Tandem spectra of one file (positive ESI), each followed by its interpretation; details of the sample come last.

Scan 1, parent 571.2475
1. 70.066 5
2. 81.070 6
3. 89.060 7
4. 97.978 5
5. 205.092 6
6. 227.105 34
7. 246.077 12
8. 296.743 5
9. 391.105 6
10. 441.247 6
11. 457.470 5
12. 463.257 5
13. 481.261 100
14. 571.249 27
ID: Small ions: 89.060 C4H9O2+, 81.070 C6H9+. tR 2.6 min.

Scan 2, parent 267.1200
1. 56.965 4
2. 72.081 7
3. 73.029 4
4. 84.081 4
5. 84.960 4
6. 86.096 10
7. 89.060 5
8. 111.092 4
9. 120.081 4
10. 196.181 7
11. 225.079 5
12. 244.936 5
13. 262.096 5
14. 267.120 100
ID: Small ions: 120.081 C8H10N+, 111.092 C6H11N2+, 89.060 C4H9O2+, 86.096 C5H12N+, 84.081 C5H10N+, 73.029 C3H5O2+, 72.081 C4H10N+. Often a marker: 120.081 (phenylalanine immonium), 89.060 (polyethylene glycol unit), 86.096 (leucine or isoleucine immonium); isomers are possible. tR 2.6 min.

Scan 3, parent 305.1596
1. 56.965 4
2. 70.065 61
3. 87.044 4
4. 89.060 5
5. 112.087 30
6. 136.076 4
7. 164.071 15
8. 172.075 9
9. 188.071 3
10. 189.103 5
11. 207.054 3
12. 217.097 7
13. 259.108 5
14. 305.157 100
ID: Small ions: 89.060 C4H9O2+, 87.044 C4H7O2+, 70.065 C4H8N+. Often a marker: 70.065 (proline immonium); isomers are possible. Formula candidates: C15H21N4O3+ (93% of fragment height). tR 2.9 min.

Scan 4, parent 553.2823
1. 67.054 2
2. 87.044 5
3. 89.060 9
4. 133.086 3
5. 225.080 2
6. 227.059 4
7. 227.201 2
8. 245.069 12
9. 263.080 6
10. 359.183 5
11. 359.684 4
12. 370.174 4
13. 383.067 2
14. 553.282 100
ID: Tentative composition C23H46NaO13+. This ion alone may not settle the call. tR 3.2 min.

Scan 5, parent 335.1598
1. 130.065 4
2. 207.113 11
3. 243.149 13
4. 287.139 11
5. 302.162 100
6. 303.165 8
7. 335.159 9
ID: Tentative composition C17H23N2O5+. A better scan would help confirm this. tR 3.7 min.

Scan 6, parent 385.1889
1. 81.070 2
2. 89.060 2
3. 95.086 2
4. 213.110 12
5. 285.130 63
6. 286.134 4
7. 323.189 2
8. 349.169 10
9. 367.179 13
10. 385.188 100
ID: Mass differences fit H2O to 367.179, 2 H2O to 349.169. Formula candidates: C17H29N4O4S+ (91% of fragment height). tR 4.3 min.

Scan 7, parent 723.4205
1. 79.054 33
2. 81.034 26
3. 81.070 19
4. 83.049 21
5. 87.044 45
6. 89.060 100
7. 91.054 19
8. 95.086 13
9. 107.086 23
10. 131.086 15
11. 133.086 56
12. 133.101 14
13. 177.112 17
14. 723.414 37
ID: Small ions: 131.086 C10H11+, 107.086 C8H11+, 95.086 C7H11+, 91.054 C7H7+, 89.060 C4H9O2+, 87.044 C4H7O2+, 83.049 C5H7O+, 81.070 C6H9+, 81.034 C5H5O+, 79.054 C6H7+. Often a marker: 91.054 (benzyl or tropylium), 89.060 (polyethylene glycol unit); isomers are possible. tR 4.5 min.

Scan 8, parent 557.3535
1. 73.029 8 [C3H5O2+]
2. 79.054 5 [C6H7+]
3. 81.070 9 [C6H9+]
4. 87.044 11 [C4H7O2+]
5. 89.060 50 [C4H9O2+]
6. 123.117 6 [C9H15+]
7. 129.091 5 [C7H13O2+]
8. 133.086 24
9. 143.107 100 [C8H15O2+]
10. 162.113 8
11. 177.112 7 [C8H17O4+]
12. 213.149 33 [C12H21O3+]
13. 214.152 7
14. 335.674 7
ID: Ion C26H53O12+, likely [M+H]+ of C26H52O12; structure open. tR 4.6 min.
Structure candidates for C26H52O12 [M+H]+, most likely first: CCCCCC(=O)OCCOCCOCCOCCOCCOCCOCCOCCOCCOCCO (0.29); other (0.71)

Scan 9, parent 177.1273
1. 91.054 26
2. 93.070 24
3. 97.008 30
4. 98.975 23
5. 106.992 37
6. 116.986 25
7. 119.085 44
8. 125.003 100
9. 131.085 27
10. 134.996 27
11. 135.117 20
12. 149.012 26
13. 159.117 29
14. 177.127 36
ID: Composition C12H17O+; not identified further. tR 4.7 min.

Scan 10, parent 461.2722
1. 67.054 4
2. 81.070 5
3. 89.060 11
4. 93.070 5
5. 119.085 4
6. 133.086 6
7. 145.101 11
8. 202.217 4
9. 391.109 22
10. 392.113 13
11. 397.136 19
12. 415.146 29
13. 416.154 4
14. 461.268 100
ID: Small ions: 145.101 C11H13+, 119.085 C9H11+, 93.070 C7H9+, 89.060 C4H9O2+, 81.070 C6H9+, 67.054 C5H7+. Often a marker: 89.060 (polyethylene glycol unit); isomers are possible. tR 4.8 min.

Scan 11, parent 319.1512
1. 79.054 30 [C6H7+]
2. 81.070 27 [C6H9+]
3. 93.070 54 [C7H9+]
4. 95.085 16 [C7H11+]
5. 105.070 17 [C8H9+]
6. 121.101 80 [C9H13+]
7. 123.117 23 [C9H15+]
8. 137.046 30
9. 147.117 30 [C11H15+]
10. 165.091 41 [C10H13O2+]
11. 165.127 26 [C11H17O+]
12. 177.127 38 [C12H17O+]
13. 259.130 69 [C14H20NaO3+]
14. 319.152 100 [precursor]
ID: Ion C16H24NaO5+, likely [M+Na]+ of C16H24O5; structure open. tR 4.9 min.

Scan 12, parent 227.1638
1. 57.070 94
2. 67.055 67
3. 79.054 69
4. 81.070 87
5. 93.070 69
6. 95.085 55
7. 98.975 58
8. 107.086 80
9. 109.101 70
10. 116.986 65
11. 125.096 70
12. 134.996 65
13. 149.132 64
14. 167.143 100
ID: Mass differences fit C2H4O2 to 167.143. Small ions: 149.132 C11H17+, 109.101 C8H13+, 107.086 C8H11+, 95.085 C7H11+, 93.070 C7H9+, 81.070 C6H9+, 79.054 C6H7+, 67.055 C5H7+, 57.070 C4H9+. tR 4.9 min.

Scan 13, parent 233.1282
1. 56.965 2
2. 57.070 7 [C4H9+]
3. 81.070 3 [C6H9+]
4. 84.960 3
5. 134.996 2
6. 150.091 4 [C9H12NO+]
7. 163.087 3 [C9H11N2O+]
8. 164.107 2 [C10H14NO+]
9. 171.138 24
10. 174.091 4 [C11H12NO+]
11. 190.110 2
12. 191.118 19 [C11H15N2O+]
13. 192.102 7 [C11H14NO2+]
14. 233.128 100 [precursor]
ID: Tentative composition C13H17N2O2+. tR 4.9 min.

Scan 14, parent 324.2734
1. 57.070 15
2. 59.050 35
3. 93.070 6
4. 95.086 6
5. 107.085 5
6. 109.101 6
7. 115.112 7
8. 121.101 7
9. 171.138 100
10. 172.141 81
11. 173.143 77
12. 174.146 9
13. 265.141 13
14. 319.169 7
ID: Composition C16H38NO5+; not identified further. A better scan would help confirm this. Some main peaks are unassigned, so the spectrum may be mixed. tR 5.1 min.

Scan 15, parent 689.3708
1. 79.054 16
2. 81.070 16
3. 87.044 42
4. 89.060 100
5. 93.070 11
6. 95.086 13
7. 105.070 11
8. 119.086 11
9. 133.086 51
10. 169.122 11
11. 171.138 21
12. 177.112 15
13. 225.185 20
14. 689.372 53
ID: Small ions: 171.138 C10H19O2+, 169.122 C10H17O2+, 119.086 C9H11+, 105.070 C8H9+, 95.086 C7H11+, 93.070 C7H9+, 89.060 C4H9O2+, 87.044 C4H7O2+, 81.070 C6H9+, 79.054 C6H7+. Often a marker: 89.060 (polyethylene glycol unit); isomers are possible. Formula candidates: C34H57O14+ (100% of fragment height). tR 5.1 min.

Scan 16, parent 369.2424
1. 81.070 25 [C6H9+]
2. 95.085 35 [C7H11+]
3. 97.065 28 [C6H9O+]
4. 109.065 28 [C7H9O+]
5. 116.071 33
6. 132.011 86
7. 145.101 37 [C11H13+]
8. 171.138 50 [C10H19O2+]
9. 199.148 29 [C15H19+]
10. 310.183 57
11. 323.237 100 [C23H31O+]
12. 324.199 46
13. 351.232 28 [C24H31O2+]
14. 369.241 36 [precursor]
ID: Composition C24H33O3+; not identified further. A better scan would help confirm this. tR 5.1 min.
Structure candidates for C24H34O4 [M+H-H2O]+, most likely first: 12alpha-hydroxy-3-oxochola-4,6-dien-24-oate, CC(CCC(=O)O)C1CCC2C3C=CC4=CC(=O)CCC4(C)C3CC(O)C12C (0.19); CC(CCC(=O)O)C1CCC2C3C(=O)C=C4C=C(O)CCC4(C)C3CCC12C (0.05); other (0.76)

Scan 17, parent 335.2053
1. 57.070 7 [C4H9+]
2. 81.070 6 [C6H9+]
3. 95.086 6 [C7H11+]
4. 103.039 4
5. 161.133 9 [C12H17+]
6. 171.138 100 [C10H19O2+]
7. 172.141 5
8. 179.143 12 [C12H19O+]
9. 180.147 3
10. 197.153 3
ID: Ion C16H31O7+, likely [M+H]+ of C16H30O7; structure open. tR 5.1 min.
Structure candidates for C16H30O7 [M+H]+, most likely first: CCCCC(CC)C(=O)OCCOCCOCCOCC(=O)O (0.38); other (0.62)

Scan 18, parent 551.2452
1. 81.070 22 [C6H9+]
2. 89.060 30 [C4H9O2+]
3. 93.070 18 [C7H9+]
4. 105.070 21 [C8H9+]
5. 117.070 18 [C9H9+]
6. 119.085 18 [C9H11+]
7. 131.085 28 [C10H11+]
8. 145.101 27 [C11H13+]
9. 173.132 23 [C13H17+]
10. 215.127 20 [C11H19O4+]
11. 371.182 25 [C20H28NaO5+]
12. 431.204 36 [C22H32NaO7+]
13. 491.225 63 [C24H36NaO9+]
14. 551.245 100 [precursor]
ID: Tentative composition C26H40NaO11+. tR 5.2 min.

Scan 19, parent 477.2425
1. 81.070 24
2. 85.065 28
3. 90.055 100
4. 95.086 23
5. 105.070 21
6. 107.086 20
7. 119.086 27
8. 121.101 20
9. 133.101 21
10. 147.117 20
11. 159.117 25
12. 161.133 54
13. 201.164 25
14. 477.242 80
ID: Small ions: 161.133 C12H17+, 159.117 C12H15+, 147.117 C11H15+, 121.101 C9H13+, 119.086 C9H11+, 107.086 C8H11+, 105.070 C8H9+, 95.086 C7H11+, 90.055 C3H8NO2+, 85.065 C5H9O+, 81.070 C6H9+. Formula candidates: C21H37N2O10+ (92% of fragment height); C25H37N2O5S+ (92% of fragment height). tR 5.4 min.

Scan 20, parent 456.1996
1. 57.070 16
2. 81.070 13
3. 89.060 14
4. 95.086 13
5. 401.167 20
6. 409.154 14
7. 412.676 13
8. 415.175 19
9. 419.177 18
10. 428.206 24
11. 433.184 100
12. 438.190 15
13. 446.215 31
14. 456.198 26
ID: Mass differences fit H2O to 438.190, CO to 428.206. Small ions: 95.086 C7H11+, 89.060 C4H9O2+, 81.070 C6H9+, 57.070 C4H9+. tR 5.7 min.

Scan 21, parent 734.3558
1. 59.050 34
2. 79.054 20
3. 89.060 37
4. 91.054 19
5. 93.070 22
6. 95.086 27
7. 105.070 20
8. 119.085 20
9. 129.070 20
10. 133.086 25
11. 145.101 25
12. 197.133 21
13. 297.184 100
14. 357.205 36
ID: Small ions: 145.101 C11H13+, 129.070 C10H9+, 119.085 C9H11+, 105.070 C8H9+, 95.086 C7H11+, 93.070 C7H9+, 91.054 C7H7+, 89.060 C4H9O2+, 79.054 C6H7+, 59.050 C3H7O+. Often a marker: 91.054 (benzyl or tropylium), 89.060 (polyethylene glycol unit); isomers are possible. Formula candidates: C34H56NO16+ (100% of fragment height). tR 5.9 min.

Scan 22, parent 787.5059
1. 87.044 5 [C4H7O2+]
2. 89.060 14 [C4H9O2+]
3. 103.039 12 [C4H7O3+]
4. 133.086 8
5. 227.201 100 [C14H27O2+]
6. 228.204 6
ID: [M+H]+ of C38H74O16; a weak lead is CCCCCCCCCCCC(=O)OCCOCCOCCOCCOCCOCCOCCOCCOCCOCCOCCOCCOCC(=O)O or something close to it. Likely class: Carboxylic acids and derivatives. tR 6.6 min.
Structure candidates for C38H74O16 [M+H]+, most likely first: CCCCCCCCCCCC(=O)OCCOCCOCCOCCOCCOCCOCCOCCOCCOCCOCCOCCOCC(=O)O (0.56); other (0.44)

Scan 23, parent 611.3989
1. 57.070 3
2. 71.086 3
3. 87.044 5 [C4H7O2+]
4. 89.060 14 [C4H9O2+]
5. 103.039 11 [C4H7O3+]
6. 133.086 7
7. 227.201 100 [C14H27O2+]
8. 228.204 6
9. 285.205 3
ID: [M+H]+ of C30H58O12; a weak lead is CCCCCCCCCCCC(=O)OCCOCCOCCOCCOCCOCCOCCOCCOCC(=O)O or something close to it. Likely class: Carboxylic acids and derivatives. tR 6.6 min.
Structure candidates for C30H58O12 [M+H]+, most likely first: CCCCCCCCCCCC(=O)OCCOCCOCCOCCOCCOCCOCCOCCOCC(=O)O (0.67); other (0.33)

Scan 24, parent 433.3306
1. 71.049 10 [C4H7O+]
2. 81.070 15 [C6H9+]
3. 89.060 14
4. 95.085 16 [C7H11+]
5. 107.086 13 [C8H11+]
6. 121.101 15 [C9H13+]
7. 147.117 13 [C11H15+]
8. 161.133 24 [C12H17+]
9. 163.148 15 [C12H19+]
10. 255.210 80 [C19H27+]
11. 273.221 100 [C19H29O+]
12. 289.216 24 [C19H29O2+]
13. 415.321 28 [C27H43O3+]
14. 433.331 23 [precursor]
ID: [M+H]+ of C27H44O4; a weak lead is Barbourgenin, CC1C2C(CC3C4CCC5CC(O)CCC5(C)C4CCC32C)OC12CCC(CO)CO2 or something close to it. tR 6.7 min.
Structure candidates for C27H44O4 [M+H]+, most likely first: Barbourgenin, CC1C2C(CC3C4CCC5CC(O)CCC5(C)C4CCC32C)OC12CCC(CO)CO2 (0.05); CC1COC(C2(O)OC3CC4C5CCC6CC(O)CCC6(C)C5CCC4(C)C3C2C)C1 (0.05); other (0.90)

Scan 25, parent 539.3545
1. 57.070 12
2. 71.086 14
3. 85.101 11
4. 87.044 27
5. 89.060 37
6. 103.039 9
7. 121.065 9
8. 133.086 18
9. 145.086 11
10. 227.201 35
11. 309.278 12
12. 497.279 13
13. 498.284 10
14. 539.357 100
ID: Small ions: 145.086 C7H13O3+, 121.065 C8H9O+, 103.039 C4H7O3+, 89.060 C4H9O2+, 87.044 C4H7O2+, 85.101 C6H13+, 71.086 C5H11+, 57.070 C4H9+. Often a marker: 89.060 (polyethylene glycol unit); isomers are possible. tR 6.8 min.

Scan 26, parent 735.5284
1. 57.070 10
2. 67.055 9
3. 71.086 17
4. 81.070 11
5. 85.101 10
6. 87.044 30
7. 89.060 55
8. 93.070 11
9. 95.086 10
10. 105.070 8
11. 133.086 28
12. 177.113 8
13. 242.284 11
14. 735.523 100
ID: Small ions: 105.070 C8H9+, 95.086 C7H11+, 93.070 C7H9+, 89.060 C4H9O2+, 87.044 C4H7O2+, 85.101 C6H13+, 81.070 C6H9+, 71.086 C5H11+, 67.055 C5H7+, 57.070 C4H9+. Often a marker: 89.060 (polyethylene glycol unit); isomers are possible. Formula candidates: C38H76N2O9P+ (100% of fragment height). tR 7.4 min.

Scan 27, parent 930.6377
1. 67.055 10 [C5H7+]
2. 79.054 11 [C6H7+]
3. 81.070 13 [C6H9+]
4. 87.044 17 [C4H7O2+]
5. 89.060 33 [C4H9O2+]
6. 91.054 10 [C7H7+]
7. 93.070 12 [C7H9+]
8. 95.086 15 [C7H11+]
9. 105.070 9 [C8H9+]
10. 131.085 12 [C10H11+]
11. 133.086 18
12. 185.117 18 [C10H17O3+]
13. 227.201 100 [C14H27O2+]
14. 229.143 39 [C12H21O4+]
ID: Ion C46H92NO17+, likely [M+NH4]+ of C46H88O17; structure open. tR 7.4 min.
Structure candidates for C46H88O17 [M+NH4]+, most likely first: CCCCCCCCCCCC(=O)OCCOCCOCCOCCOCCOCCOCCOCCOCCOCCOCCOCCOC(=O)CCCCCCCCC(=O)O (in silico) (0.21); other (0.79)

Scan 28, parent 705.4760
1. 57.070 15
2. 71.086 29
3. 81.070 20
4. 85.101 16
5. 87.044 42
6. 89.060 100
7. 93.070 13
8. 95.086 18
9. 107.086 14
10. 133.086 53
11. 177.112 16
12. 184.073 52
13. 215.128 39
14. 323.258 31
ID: Small ions: 107.086 C8H11+, 95.086 C7H11+, 93.070 C7H9+, 89.060 C4H9O2+, 87.044 C4H7O2+, 85.101 C6H13+, 81.070 C6H9+, 71.086 C5H11+, 57.070 C4H9+. Often a marker: 89.060 (polyethylene glycol unit); isomers are possible. tR 7.5 min.

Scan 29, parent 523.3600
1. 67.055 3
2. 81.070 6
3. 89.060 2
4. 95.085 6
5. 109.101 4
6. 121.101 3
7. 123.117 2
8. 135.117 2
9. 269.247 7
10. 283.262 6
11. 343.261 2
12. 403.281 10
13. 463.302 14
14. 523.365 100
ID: Small ions: 135.117 C10H15+, 123.117 C9H15+, 121.101 C9H13+, 109.101 C8H13+, 95.085 C7H11+, 89.060 C4H9O2+, 81.070 C6H9+, 67.055 C5H7+. Often a marker: 89.060 (polyethylene glycol unit); isomers are possible. Formula candidates: C25H51N2O9+ (100% of fragment height). tR 7.7 min.

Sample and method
Sample origin: Homo sapiens
Mass spectrometer: Q Exactive
Study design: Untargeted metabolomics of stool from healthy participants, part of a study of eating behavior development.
Extract: ethanol-water (9:1)
Material: stool
Clinical group: healthy
Method: C18 RP-UHPLC, Q Exactive, positive mode
Project: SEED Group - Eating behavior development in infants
